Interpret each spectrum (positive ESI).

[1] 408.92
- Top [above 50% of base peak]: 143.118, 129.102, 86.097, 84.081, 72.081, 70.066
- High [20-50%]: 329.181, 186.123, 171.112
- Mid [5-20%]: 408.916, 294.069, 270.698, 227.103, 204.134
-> Fragments with one fitting formula: 143.118 C7H15N2O+, 129.102 C6H13N2O+, 86.097 C5H12N+, 84.081 C5H10N+. Often a marker: 86.097 (leucine or isoleucine immonium), 84.081 (lysine or pipecolate immonium); isomers are possible. tR 128 s.

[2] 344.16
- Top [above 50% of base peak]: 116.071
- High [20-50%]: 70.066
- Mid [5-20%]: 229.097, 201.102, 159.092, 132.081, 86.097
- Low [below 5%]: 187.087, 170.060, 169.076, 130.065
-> Fragments with one fitting formula: 159.092 C10H11N2+, 132.081 C9H10N+, 116.071 C5H10NO2+, 86.097 C5H12N+. Often a marker: 159.092 (tryptophan immonium); isomers are possible. tR 147 s.

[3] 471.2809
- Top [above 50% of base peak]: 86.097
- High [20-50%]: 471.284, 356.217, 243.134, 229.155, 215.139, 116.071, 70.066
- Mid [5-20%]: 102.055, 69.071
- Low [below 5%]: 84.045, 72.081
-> Fragments with one fitting formula: 116.071 C5H10NO2+, 102.055 C4H8NO2+, 86.097 C5H12N+. Often a marker: 86.097 (leucine or isoleucine immonium); isomers are possible. tR 140 s.

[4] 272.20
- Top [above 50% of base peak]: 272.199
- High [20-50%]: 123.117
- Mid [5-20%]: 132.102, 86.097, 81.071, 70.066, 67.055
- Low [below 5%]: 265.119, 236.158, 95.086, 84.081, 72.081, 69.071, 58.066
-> Fragments with one fitting formula: 123.117 C9H15+, 95.086 C7H11+, 86.097 C5H12N+, 84.081 C5H10N+, 67.055 C5H7+. Often a marker: 86.097 (leucine or isoleucine immonium); isomers are possible. tR 142 s.

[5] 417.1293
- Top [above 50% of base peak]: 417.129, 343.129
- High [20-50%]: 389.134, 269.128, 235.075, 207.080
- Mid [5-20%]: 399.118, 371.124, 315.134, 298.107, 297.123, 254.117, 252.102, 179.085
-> No confident match or formula. tR 114 s.

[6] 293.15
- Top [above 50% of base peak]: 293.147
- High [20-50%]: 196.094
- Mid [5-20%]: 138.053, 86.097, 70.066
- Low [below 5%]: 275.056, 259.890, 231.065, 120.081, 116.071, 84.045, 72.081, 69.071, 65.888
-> Fragments with one fitting formula: 120.081 C8H10N+, 116.071 C5H10NO2+, 84.045 C4H6NO+. tR 135 s.

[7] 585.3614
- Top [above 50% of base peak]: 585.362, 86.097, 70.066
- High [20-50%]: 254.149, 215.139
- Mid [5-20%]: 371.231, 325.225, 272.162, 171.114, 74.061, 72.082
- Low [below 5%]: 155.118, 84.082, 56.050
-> Fragments with one fitting formula: 171.114 C8H15N2O2+, 86.097 C5H12N+. Often a marker: 86.097 (leucine or isoleucine immonium); isomers are possible. tR 131 s.

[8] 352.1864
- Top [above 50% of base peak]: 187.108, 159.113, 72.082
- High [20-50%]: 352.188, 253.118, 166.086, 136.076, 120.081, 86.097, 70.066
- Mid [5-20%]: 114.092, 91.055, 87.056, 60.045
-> Fragments with one fitting formula: 159.113 C7H15N2O2+, 136.076 C8H10NO+, 120.081 C8H10N+, 114.092 C6H12NO+, 91.055 C7H7+, 87.056 C3H7N2O+, 86.097 C5H12N+. Often a marker: 136.076 (tyrosine immonium), 120.081 (phenylalanine immonium), 86.097 (leucine or isoleucine immonium); isomers are possible. tR 120 s.

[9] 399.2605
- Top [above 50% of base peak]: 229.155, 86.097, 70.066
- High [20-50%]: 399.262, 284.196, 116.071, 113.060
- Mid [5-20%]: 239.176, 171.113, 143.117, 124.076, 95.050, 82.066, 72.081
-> Fragments with one fitting formula: 124.076 C7H10NO+, 116.071 C5H10NO2+, 113.060 C6H9O2+, 95.050 C6H7O+, 86.097 C5H12N+, 82.066 C5H8N+. Often a marker: 86.097 (leucine or isoleucine immonium); isomers are possible. tR 139 s.

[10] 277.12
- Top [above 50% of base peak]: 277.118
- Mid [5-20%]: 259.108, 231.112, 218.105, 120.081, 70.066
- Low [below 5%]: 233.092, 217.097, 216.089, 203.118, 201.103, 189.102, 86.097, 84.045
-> Fragments with one fitting formula: 120.081 C8H10N+, 86.097 C5H12N+, 84.045 C4H6NO+. Often a marker: 120.081 (phenylalanine immonium), 84.045 (glutamate or glutamine fragment); isomers are possible. tR 106 s.

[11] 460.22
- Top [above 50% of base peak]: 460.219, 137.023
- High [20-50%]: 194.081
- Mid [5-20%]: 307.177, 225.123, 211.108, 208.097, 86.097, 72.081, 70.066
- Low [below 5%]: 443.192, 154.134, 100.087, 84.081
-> Fragments with one fitting formula: 86.097 C5H12N+. tR 110 s.

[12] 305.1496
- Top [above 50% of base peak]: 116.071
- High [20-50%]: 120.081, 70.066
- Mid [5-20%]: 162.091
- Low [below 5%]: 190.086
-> Fragments with one fitting formula: 162.091 C10H12NO+, 120.081 C8H10N+, 116.071 C5H10NO2+. Often a marker: 120.081 (phenylalanine immonium); isomers are possible. tR 141 s.

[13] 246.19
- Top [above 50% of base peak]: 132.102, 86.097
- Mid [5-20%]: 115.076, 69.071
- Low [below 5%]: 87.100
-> Fragments with one fitting formula: 86.097 C5H12N+. Often a marker: 86.097 (leucine or isoleucine immonium); isomers are possible. tR 113 s.

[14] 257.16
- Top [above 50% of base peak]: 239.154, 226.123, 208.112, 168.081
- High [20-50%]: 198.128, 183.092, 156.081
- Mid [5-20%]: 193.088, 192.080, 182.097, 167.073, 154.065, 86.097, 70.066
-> No confident match or formula. tR 116 s.

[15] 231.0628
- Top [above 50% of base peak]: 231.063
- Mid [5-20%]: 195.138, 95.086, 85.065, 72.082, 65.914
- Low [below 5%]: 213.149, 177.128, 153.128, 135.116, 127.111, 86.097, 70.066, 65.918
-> Fragments with one fitting formula: 95.086 C7H11+, 86.097 C5H12N+, 85.065 C5H9O+, 70.066 C4H8N+. Often a marker: 86.097 (leucine or isoleucine immonium), 70.066 (proline immonium); isomers are possible. tR 144 s.

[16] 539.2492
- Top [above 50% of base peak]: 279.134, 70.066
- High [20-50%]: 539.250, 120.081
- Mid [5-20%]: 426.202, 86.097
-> Fragments with one fitting formula: 120.081 C8H10N+, 86.097 C5H12N+. Often a marker: 120.081 (phenylalanine immonium); isomers are possible. tR 153 s.

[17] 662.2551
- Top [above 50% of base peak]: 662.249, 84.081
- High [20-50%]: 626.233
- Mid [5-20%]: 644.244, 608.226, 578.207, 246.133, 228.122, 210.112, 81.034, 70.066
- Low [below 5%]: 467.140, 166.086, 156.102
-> Fragments with one fitting formula: 84.081 C5H10N+, 81.034 C5H5O+. Often a marker: 84.081 (lysine or pipecolate immonium); isomers are possible. tR 105 s.

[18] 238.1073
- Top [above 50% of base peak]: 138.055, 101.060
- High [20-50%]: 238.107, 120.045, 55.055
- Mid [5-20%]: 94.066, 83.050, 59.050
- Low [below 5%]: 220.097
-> Fragments with one fitting formula: 138.055 C7H8NO2+, 101.060 C5H9O2+, 94.066 C6H8N+, 83.050 C5H7O+. tR 142 s.

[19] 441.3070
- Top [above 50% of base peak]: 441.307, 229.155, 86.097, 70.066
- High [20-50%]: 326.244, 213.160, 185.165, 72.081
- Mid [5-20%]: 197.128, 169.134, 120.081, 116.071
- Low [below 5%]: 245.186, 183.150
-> Fragments with one fitting formula: 169.134 C9H17N2O+, 120.081 C8H10N+, 116.071 C5H10NO2+, 86.097 C5H12N+. Often a marker: 86.097 (leucine or isoleucine immonium); isomers are possible. tR 145 s.

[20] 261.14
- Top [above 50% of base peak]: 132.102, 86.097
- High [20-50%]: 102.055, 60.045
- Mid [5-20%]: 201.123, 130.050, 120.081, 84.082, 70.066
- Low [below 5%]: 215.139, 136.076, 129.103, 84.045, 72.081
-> Fragments with one fitting formula: 132.102 C6H14NO2+, 102.055 C4H8NO2+, 86.097 C5H12N+. Often a marker: 86.097 (leucine or isoleucine immonium); isomers are possible. tR 104 s.

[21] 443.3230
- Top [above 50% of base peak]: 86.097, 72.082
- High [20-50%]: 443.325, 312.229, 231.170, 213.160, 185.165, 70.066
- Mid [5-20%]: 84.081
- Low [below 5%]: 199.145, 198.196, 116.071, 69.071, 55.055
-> Fragments with one fitting formula: 86.097 C5H12N+, 84.081 C5H10N+. Often a marker: 86.097 (leucine or isoleucine immonium); isomers are possible. tR 148 s.

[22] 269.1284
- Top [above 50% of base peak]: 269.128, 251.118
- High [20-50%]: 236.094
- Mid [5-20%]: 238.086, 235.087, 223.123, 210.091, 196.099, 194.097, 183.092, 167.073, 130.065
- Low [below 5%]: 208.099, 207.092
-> Fragments with one fitting formula: 130.065 C9H8N+. Often a marker: 130.065 (indole methylene); isomers are possible. tR 117 s.

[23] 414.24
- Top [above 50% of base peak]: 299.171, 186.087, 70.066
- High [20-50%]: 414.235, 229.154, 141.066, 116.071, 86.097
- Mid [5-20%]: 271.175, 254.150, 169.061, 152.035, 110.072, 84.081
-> Fragments with one fitting formula: 169.061 C7H9N2O3+, 116.071 C5H10NO2+, 110.072 C5H8N3+, 86.097 C5H12N+, 84.081 C5H10N+. Often a marker: 86.097 (leucine or isoleucine immonium); isomers are possible. tR 109 s.

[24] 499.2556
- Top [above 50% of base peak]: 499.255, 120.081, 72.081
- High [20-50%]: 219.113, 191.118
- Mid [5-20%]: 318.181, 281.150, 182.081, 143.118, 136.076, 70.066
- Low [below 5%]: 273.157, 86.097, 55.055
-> Fragments with one fitting formula: 143.118 C7H15N2O+, 136.076 C8H10NO+, 120.081 C8H10N+, 70.066 C4H8N+. Often a marker: 120.081 (phenylalanine immonium); isomers are possible. tR 150 s.

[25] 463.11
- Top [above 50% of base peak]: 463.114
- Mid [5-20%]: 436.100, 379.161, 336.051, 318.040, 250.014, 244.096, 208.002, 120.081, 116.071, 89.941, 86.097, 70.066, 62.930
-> Fragments with one fitting formula: 120.081 C8H10N+, 116.071 C5H10NO2+. Often a marker: 120.081 (phenylalanine immonium); isomers are possible. tR 152 s.

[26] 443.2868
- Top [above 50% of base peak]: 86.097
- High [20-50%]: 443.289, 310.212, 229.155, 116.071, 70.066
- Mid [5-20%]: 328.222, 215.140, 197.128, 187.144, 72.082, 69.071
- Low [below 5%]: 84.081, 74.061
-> Fragments with one fitting formula: 116.071 C5H10NO2+, 86.097 C5H12N+. Often a marker: 86.097 (leucine or isoleucine immonium); isomers are possible. tR 140 s.

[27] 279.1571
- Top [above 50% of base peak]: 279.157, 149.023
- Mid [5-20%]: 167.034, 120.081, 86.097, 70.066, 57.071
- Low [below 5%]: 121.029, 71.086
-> Fragments with one fitting formula: 120.081 C8H10N+, 86.097 C5H12N+, 71.086 C5H11+, 70.066 C4H8N+. Often a marker: 86.097 (leucine or isoleucine immonium); isomers are possible. tR 151 s.

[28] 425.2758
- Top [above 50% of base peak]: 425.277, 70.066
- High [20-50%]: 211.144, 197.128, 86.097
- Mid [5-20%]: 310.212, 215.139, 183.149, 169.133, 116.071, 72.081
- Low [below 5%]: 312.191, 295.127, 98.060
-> Fragments with one fitting formula: 169.133 C9H17N2O+, 116.071 C5H10NO2+, 86.097 C5H12N+. Often a marker: 86.097 (leucine or isoleucine immonium); isomers are possible. tR 130 s.

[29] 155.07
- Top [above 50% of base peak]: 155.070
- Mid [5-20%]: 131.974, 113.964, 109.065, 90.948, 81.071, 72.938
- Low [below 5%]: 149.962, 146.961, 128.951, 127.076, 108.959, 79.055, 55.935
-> Fragments with one fitting formula: 127.076 C7H11O2+, 109.065 C7H9O+, 81.071 C6H9+. tR 114 s.

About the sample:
Organism: Penicillium commune
Mass spectrometer: Q Exactive Plus
Preparation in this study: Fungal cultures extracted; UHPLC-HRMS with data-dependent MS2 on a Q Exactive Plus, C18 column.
Method: UHPLC-HRMS ddMS2 C18 Q Exactive Plus
Study: environmental fungi dataset 01
Keywords: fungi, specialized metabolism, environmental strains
